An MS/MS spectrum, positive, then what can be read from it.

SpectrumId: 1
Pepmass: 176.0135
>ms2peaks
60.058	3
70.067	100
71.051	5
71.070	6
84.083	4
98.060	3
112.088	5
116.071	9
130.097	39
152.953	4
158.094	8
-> Likely inorganic or metal-containing ion. A better scan would help confirm this. (p = 0.78). Observed at 0.2 min.

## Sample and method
Organism or sample type: Mus musculus
Mass spectrometer: maXis
Preparation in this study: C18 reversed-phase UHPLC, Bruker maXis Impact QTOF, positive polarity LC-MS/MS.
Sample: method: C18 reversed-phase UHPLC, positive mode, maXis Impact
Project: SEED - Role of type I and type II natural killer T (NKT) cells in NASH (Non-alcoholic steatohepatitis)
